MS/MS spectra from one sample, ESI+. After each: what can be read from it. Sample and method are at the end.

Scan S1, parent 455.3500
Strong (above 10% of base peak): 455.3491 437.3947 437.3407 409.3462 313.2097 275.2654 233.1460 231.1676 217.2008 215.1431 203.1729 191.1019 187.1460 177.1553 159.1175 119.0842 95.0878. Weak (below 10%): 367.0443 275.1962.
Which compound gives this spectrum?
Ion formula C30H47O3+; adduct and structure open. A better scan would help confirm this. Some main peaks are unassigned, so the spectrum may be mixed. Retention time: 330 s.

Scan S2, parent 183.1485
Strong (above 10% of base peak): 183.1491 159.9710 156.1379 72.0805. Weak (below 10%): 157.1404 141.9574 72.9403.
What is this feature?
C10H19N2O+; most likely C10H18N2O as [M+H]+. No structure assigned. A better scan would help confirm this. Estimated probability 0.89. Retention time: 186 s.
Possible structures (probability): N-(1-cyano-2-methylpropyl)-3-methylbutanamide, CC(C)CC(=O)NC(C#N)C(C)C as [M+H]+ 0.07; Valrocemide, CCCC(CCC)C(=O)NCC(N)=O as [M+H-H2O]+ 0.03; N-(1-cyano-2-methylpropyl)-2,2-dimethylpropanamide, CC(C)C(C#N)NC(=O)C(C)(C)C as [M+H]+ 0.03; other 0.87
Fragment ions: 183.1491: C10H19N2O+ (precursor); 156.1379: C9H18NO+ loss of HCN; 72.0805: C4H10N+

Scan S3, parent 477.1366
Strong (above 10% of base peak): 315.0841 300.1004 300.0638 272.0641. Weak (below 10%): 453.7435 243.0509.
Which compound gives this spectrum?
[M+H]+ of C23H24O11; probably cirsimarin, COc1cc2oc(-c3ccc(OC4OC(CO)C(O)C(O)C4O)cc3)cc(=O)c2c(O)c1OC or a near isomer. Estimated probability 0.76. Retention time: 223 s.
Fragment ions: 315.0841: C17H15O6+; 300.1004: C17H16O5+•; 300.0638: C16H12O6+•; 243.0509: C10H11O7+

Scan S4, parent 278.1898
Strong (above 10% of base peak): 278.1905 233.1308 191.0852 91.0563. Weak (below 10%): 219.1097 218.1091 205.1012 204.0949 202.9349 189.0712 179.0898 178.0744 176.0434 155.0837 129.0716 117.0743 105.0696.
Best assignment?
Ion formula C20H24N+; adduct and structure open. A better scan would help confirm this. Estimated probability 0.92. Retention time: 239 s.
Fragment ions: 278.1905: C20H24N+ (precursor); 233.1308: C18H17+ loss of C2H7N; 218.1091: C17H14+•; 205.1012: C16H13+ loss of C4H11N; 191.0852: C15H11+ loss of C5H13N; 105.0696: C8H9+

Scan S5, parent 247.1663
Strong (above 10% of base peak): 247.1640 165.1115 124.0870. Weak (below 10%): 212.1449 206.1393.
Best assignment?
Ion formula probably C12H19N6+. A better scan would help confirm this. Estimated probability 0.69. Retention time: 297 s.
Fragment ions: 247.1640: C12H19N6+ (precursor); 124.0870: C6H10N3+

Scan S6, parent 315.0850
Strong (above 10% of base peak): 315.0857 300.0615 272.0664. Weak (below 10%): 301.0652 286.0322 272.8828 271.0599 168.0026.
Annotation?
[M+H]+ of C17H14O6; best candidate, uncertain: Pilloin, COc1cc(O)c2c(=O)cc(-c3ccc(OC)c(O)c3)oc2c1. Likely class: Flavonoids. Estimated probability 0.69. Retention time: 284 s.
Possible structures for C17H14O6 [M+H]+ (probability): Pilloin, COc1cc(O)c2c(=O)cc(-c3ccc(OC)c(O)c3)oc2c1 0.69; Velutin, COc1cc(O)c2c(=O)cc(-c3ccc(O)c(OC)c3)oc2c1 0.08; other 0.23
Fragment ions: 315.0857: C17H15O6+ (precursor); 300.0615: C16H12O6+•; 272.0664: C15H12O5+•; 271.0599: C15H11O5+ loss of C2H4O

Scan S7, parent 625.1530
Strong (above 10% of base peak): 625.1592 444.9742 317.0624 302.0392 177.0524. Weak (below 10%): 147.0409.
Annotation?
Ion formula C31H29O14+; adduct and structure open. A better scan would help confirm this. Retention time: 208 s.

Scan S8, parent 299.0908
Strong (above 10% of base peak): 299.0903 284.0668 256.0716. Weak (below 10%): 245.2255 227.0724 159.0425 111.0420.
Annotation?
Ion formula probably C17H15O5+. Estimated probability 0.73. Retention time: 334 s.
Possible structures for C17H14O5 [M+H]+ (probability): Apigenin dimethyl ether, COc1ccc(-c2cc(=O)c3c(O)cc(OC)cc3o2)cc1 0.14; other 0.86
Fragment ions: 299.0903: C17H15O5+ (precursor); 284.0668: C16H12O5+•; 256.0716: C15H12O4+•; 159.0425: C10H7O2+

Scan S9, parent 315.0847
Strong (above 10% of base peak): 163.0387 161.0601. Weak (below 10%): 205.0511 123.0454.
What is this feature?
C17H15O6+; most likely C17H14O6 as [M+H]+. No structure assigned. A better scan would help confirm this. Estimated probability 0.71. Retention time: 227 s.
Possible structures for C17H14O6 [M+H]+ (probability): 3,4-Dihydroxycinnamoyl-(Z)-2-(3,4-dihydroxyphenyl)ethenol, O=C(C=Cc1ccc(O)c(O)c1)OC=Cc1ccc(O)c(O)c1 0.22; O=C(C=Cc1ccc(O)c(O)c1)Cc1ccc(O)cc1C(=O)O 0.05; O=C(C=Cc1ccc(O)c(O)c1)OC=Cc1cc(O)cc(O)c1 0.03; other 0.70
Fragment ions: 163.0387: C9H7O3+; 161.0601: C10H9O2+

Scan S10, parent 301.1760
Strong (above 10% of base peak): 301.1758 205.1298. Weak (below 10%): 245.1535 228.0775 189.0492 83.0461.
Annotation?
Ion formula probably C17H26NaO3+. Another ion of the same compound would help confirm this. Retention time: 329 s.

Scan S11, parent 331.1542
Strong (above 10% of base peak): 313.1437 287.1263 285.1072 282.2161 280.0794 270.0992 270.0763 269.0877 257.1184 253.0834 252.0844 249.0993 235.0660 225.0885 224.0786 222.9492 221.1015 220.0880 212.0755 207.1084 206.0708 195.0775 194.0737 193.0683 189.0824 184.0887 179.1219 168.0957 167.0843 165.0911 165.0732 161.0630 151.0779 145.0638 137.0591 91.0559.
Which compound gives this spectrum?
C19H23O5+; most likely C19H22O5 as [M+H]+. No structure assigned. Some main peaks are unassigned, so the spectrum may be mixed. Retention time: 165 s.

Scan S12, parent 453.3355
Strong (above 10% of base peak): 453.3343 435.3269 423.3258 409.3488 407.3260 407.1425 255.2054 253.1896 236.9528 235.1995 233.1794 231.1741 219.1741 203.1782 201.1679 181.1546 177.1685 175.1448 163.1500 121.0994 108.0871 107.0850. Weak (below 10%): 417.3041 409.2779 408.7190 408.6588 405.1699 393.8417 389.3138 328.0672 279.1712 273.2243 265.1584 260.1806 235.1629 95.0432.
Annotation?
Ion formula C30H45O3+; adduct and structure open. Retention time: 313 s.

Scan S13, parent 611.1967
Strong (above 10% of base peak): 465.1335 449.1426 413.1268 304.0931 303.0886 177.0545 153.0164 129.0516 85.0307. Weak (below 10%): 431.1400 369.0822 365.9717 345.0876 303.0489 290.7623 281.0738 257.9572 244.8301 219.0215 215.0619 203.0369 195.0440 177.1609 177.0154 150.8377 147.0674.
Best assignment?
Ion formula C28H35O15+; adduct and structure open. A better scan would help confirm this. Retention time: 179 s.

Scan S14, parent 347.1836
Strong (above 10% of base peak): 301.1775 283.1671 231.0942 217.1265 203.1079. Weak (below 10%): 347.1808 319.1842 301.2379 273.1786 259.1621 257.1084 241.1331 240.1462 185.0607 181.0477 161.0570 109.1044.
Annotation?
Ion formula probably C20H27O5+. Estimated probability 0.85. Retention time: 258 s.
Fragment ions: 347.1808: C20H27O5+ (precursor); 301.1775: C19H25O3+ loss of CH2O2; 283.1671: C19H23O2+ loss of CH2O2 + H2O; 185.0607: C12H9O2+

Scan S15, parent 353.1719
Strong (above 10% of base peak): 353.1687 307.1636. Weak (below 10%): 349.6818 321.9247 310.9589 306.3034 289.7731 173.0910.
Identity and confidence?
Ion formula probably C20H26NaO4+. A better scan would help confirm this. Retention time: 328 s.

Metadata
Sample origin: Rosmarinus officinalis
Mass spectrometer: Maxis II qTOF
Sample metadata: setting: plant zone 2; material: stem; method: Maxis II qTOF
Title: Rosmarinus officinalis - Rosemary plant - 3D molecular cartography
Accession: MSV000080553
